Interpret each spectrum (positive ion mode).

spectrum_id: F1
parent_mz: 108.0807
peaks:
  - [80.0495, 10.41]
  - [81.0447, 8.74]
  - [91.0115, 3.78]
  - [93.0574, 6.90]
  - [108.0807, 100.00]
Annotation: C7H10N+; most likely C7H9N as [M+H]+. No structure assigned. Estimated probability 0.72. It comes off at 2.8 min.
Structure candidates, most likely first: 1-ethylpyridin-1-ium, CC[n+]1ccccc1 as [M]+ 0.18 | 3-ethylpyridine, CCc1cccnc1 as [M+H]+ 0.11 | none of these 0.71
Peaks: 80.0495 = C5H6N+ (C2H4 lost) | 93.0574 = C6H7N+• | 108.0807 = C7H10N+ (precursor)

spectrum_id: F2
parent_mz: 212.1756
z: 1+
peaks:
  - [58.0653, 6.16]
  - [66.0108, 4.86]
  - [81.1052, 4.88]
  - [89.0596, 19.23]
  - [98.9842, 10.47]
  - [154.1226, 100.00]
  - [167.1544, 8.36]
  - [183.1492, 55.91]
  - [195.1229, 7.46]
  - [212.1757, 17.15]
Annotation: Tentative composition C11H22N3O+. Estimated probability 0.83. It comes off at 2.8 min.
Peaks: 58.0653 = C3H8N+ (C8H14N2O lost) | 154.1226 = C9H16NO+ (C2H6N2 lost) | 167.1544 = C10H19N2+ (CH3NO lost) | 183.1492 = C10H19N2O+ (CH3N lost) | 212.1757 = C11H22N3O+ (precursor)

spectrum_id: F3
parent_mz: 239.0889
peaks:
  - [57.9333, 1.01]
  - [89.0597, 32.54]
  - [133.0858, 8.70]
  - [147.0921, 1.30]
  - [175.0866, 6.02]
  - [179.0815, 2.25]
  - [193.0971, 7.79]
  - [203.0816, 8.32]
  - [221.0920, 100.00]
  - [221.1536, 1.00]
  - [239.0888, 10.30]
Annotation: Tentative composition C10H16NaO5+. A better scan would help confirm this. Much of the strong signal is not assigned to this ion. It comes off at 2.9 min.

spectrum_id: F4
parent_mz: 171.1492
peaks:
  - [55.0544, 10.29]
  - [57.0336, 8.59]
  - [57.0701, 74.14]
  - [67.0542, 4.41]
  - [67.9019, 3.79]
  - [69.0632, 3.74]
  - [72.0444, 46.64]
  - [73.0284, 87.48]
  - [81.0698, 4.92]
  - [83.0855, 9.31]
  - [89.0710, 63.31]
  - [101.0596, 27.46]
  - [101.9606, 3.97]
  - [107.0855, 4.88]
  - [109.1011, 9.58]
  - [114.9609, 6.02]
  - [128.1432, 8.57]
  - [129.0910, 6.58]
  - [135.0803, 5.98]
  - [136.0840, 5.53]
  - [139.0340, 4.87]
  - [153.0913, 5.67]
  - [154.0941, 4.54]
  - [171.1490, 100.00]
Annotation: C9H19N2O+; most likely C9H18N2O as [M+H]+. No structure assigned. Estimated probability 0.97. It comes off at 2.9 min.
Structure candidates for C9H18N2O [M+H]+, most likely first: 3-Cyclohexyl-1,1-dimethylurea, CN(C)C(=O)NC1CCCCC1 0.27 | N,N,4,4,6-pentamethyl-5,6-dihydro-1,3-oxazin-2-amine, CC1CC(C)(C)N=C(N(C)C)O1 0.05 | none of these 0.68
Peaks: 55.0544 = C4H7+ (C5H12N2O lost) | 57.0336 = C3H5O+ (C6H14N2 lost) | 57.0701 = C4H9+ (C5H10N2O lost) | 67.0542 = C5H7+ (C4H12N2O lost) | 72.0444 = C3H6NO+ (C6H13N lost) | 81.0698 = C6H9+ (C3H10N2O lost) | 83.0855 = C6H11+ (C3H8N2O lost) | 89.0710 = C3H9N2O+ (C6H10 lost) | 107.0855 = C8H11+ (CH8N2O lost) | 109.1011 = C8H13+ (CH6N2O lost) | 128.1432 = C8H18N+ (HNCO lost) | 171.1490 = C9H19N2O+ (precursor)

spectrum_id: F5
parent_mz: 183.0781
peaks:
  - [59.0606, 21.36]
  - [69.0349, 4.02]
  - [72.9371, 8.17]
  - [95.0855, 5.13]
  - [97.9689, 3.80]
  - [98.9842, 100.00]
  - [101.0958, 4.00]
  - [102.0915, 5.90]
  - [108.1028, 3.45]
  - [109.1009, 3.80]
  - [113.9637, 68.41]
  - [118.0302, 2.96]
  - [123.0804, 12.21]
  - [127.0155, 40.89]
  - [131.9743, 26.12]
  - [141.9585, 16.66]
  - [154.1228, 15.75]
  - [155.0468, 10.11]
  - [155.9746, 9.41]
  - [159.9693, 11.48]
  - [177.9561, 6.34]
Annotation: The ion is C6H16O4P+. A better scan would help confirm this. Much of the strong signal is not assigned to this ion. It comes off at 2.9 min.

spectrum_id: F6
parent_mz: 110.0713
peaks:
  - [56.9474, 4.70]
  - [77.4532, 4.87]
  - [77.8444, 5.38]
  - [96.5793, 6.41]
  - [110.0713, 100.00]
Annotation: The ion is C5H8N3+. A better scan would help confirm this. It comes off at 3.0 min.

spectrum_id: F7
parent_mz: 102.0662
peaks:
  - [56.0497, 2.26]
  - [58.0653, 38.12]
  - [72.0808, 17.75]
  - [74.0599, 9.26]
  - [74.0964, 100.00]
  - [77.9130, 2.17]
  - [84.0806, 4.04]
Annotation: C3H8N3O+; most likely C3H7N3O as [M+H]+. No structure assigned. It comes off at 3.0 min.

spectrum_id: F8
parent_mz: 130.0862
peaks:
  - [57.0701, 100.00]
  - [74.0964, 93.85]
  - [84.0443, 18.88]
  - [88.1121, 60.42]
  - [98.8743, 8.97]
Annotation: C6H12NO2+; most likely C6H11NO2 as [M+H]+. No structure assigned. Estimated probability 0.85. It comes off at 3.0 min.
Peaks: 57.0701 = C4H9+ (C2H3NO2 lost) | 74.0964 = C4H12N+ (C2O2 lost) | 84.0443 = C4H6NO+ (C2H6O lost)

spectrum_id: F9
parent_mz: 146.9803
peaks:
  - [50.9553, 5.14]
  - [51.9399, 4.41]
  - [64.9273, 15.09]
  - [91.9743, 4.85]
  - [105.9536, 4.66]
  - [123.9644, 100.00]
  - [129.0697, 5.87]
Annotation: Probably not a sample metabolite as such: magnesium adduct ion, MgC2H4N2O2Cl+. Estimated probability 0.69. It comes off at 3.0 min.

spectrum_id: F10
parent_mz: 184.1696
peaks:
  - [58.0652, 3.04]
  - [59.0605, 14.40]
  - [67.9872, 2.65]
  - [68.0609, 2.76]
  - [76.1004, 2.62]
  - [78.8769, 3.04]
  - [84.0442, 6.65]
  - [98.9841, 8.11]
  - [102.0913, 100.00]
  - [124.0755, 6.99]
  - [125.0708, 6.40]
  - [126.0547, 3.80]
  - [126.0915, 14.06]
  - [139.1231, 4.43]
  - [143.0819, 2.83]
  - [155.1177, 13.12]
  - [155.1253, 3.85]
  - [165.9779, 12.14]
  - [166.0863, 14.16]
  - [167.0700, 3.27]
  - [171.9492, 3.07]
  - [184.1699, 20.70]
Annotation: C11H22NO+; most likely C11H21NO as [M+H]+. No structure assigned. Estimated probability 0.85. It comes off at 3.0 min.
Peaks: 84.0442 = C4H6NO+ (C7H16 lost) | 102.0913 = C5H12NO+ (C6H10 lost) | 126.0915 = C7H12NO+ (C4H10 lost) | 184.1699 = C11H22NO+ (precursor)

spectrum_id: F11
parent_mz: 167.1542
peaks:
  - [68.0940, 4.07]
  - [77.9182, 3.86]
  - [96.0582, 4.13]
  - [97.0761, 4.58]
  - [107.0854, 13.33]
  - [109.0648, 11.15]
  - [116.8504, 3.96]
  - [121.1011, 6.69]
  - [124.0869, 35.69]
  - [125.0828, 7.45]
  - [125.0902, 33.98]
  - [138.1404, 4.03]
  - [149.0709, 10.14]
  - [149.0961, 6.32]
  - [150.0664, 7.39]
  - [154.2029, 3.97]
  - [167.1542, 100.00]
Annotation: Tentative composition C10H19N2+. This spectrum alone may not be enough to confirm it. It comes off at 3.0 min.

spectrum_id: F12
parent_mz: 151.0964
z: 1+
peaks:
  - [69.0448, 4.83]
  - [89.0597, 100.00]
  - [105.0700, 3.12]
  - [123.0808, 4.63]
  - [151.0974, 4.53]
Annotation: [M+H]+ of C6H14O4; a weak lead is Triethylene glycol, OCCOCCOCCO or something close to it. Likely class: Organooxygen compounds. Estimated probability 0.53. It comes off at 3.1 min.
Structure candidates for C6H14O4 [M+H]+, most likely first: Triethylene glycol, OCCOCCOCCO 0.47 | none of these 0.53
Peaks: 89.0597 = C4H9O2+ (C2H6O2 lost) | 151.0974 = C6H15O4+ (precursor)

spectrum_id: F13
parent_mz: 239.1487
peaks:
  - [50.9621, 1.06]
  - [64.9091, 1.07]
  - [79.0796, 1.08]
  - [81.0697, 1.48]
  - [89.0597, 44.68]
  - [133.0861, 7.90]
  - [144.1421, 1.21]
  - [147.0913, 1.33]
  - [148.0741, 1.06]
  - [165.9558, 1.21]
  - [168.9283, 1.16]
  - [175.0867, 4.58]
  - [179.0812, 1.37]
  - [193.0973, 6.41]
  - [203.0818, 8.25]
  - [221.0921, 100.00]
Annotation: Tentative composition C10H23O6+. Much of the strong signal is not assigned to this ion. It comes off at 3.1 min.

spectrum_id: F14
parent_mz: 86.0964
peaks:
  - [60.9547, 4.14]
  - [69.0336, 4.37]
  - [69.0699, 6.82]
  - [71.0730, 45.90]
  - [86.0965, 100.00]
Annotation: C5H12N+; most likely C5H11N as [M+H]+. No structure assigned. Estimated probability 0.88. It comes off at 3.1 min.
Structure candidates, most likely first: 3-methylbut-1-en-1-amine, CC(C)C=CN as [M+H]+ 0.27 | n,n,n-trimethylethenaminium, C=C[N+](C)(C)C as [M]+ 0.13 | 1-(dimethylamino)propan-2-ol, CC(O)CN(C)C as [M+H-H2O]+ 0.06 | none of these 0.54
Peaks: 69.0699 = C5H9+ (NH3 lost) | 86.0965 = C5H12N+ (precursor)

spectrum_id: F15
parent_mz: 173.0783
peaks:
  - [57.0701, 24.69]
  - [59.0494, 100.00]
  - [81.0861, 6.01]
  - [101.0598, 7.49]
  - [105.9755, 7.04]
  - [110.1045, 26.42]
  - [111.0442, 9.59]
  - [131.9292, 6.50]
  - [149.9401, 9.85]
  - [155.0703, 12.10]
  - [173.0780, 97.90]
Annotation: Tentative composition C6H14NaO4+. Estimated probability 0.66. It comes off at 3.1 min.
Peaks: 57.0701 = C4H9+ (C2H5NaO4 lost) | 59.0494 = C3H7O+ (C3H7NaO3 lost) | 101.0598 = C5H9O2+ (CH5NaO2 lost) | 173.0780 = C6H14NaO4+ (precursor)

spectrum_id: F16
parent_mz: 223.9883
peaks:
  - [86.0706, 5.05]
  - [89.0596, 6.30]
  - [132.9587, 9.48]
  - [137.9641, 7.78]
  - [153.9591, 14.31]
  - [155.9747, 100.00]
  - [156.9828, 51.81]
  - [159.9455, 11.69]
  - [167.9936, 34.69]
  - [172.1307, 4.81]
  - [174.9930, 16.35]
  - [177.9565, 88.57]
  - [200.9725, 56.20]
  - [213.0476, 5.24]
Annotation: Reads as inorganic or metal-containing ion. Estimated probability 0.80. It comes off at 3.2 min.

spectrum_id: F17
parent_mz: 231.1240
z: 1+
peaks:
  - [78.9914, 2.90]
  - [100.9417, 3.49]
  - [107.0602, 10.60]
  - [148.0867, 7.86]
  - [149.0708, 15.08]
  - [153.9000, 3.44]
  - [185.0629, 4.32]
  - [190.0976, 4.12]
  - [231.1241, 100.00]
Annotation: C12H15N4O+; most likely C12H14N4O as [M+H]+. No structure assigned. Estimated probability 0.83. It comes off at 3.2 min.
Peaks: 107.0602 = C6H7N2+ (C6H8N2O lost) | 148.0867 = C8H10N3+ (C4H5NO lost) | 149.0708 = C8H9N2O+ (C4H6N2 lost) | 190.0976 = C10H12N3O+ (C2H3N lost) | 231.1241 = C12H15N4O+ (precursor)

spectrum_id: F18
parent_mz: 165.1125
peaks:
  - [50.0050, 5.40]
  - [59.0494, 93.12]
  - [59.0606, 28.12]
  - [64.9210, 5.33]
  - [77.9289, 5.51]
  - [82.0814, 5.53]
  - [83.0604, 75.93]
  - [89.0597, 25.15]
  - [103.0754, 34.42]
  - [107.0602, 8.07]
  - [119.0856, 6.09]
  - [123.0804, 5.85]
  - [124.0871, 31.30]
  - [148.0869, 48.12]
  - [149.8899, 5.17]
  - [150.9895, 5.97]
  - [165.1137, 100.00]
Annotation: Possibly a dimer of the ion at 83.0604. Neutral losses: NH3 to 148.0869. Fragments with one fitting formula: 148.0869 C8H10N3+, 124.0871 C6H10N3+, 107.0602 C6H7N2+, 103.0754 C5H11O2+, 89.0597 C4H9O2+, 83.0604 C4H7N2+, 59.0606 C2H7N2+, 59.0494 C3H7O+. Often a marker: 89.0597 (polyethylene glycol unit); isomers are possible. It comes off at 3.2 min.

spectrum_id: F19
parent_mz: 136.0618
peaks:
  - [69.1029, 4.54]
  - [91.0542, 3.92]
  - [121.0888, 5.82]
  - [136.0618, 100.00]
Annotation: Tentative composition C5H6N5+. It comes off at 3.2 min.

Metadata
Species: Komagataella phaffii
Instrument: Q Exactive HF
Preparation in this study: HILIC separation on ACQUITY UPLC BEH Amide column (2.1 x 150 mm, 1.7 um), 10 mM ammonium formate with 0.125% formic acid, water/acetonitrile gradient; Q Exactive HF data-dependent MS/MS, positive mode.
Method: HILIC BEH Amide, positive mode, Q Exactive HF, ddMS2
Study: Komagataella phaffii metabolites BEH Amide 10mM HCOONH4 17min
Tags: yeast, HILIC, metabolites
MassIVE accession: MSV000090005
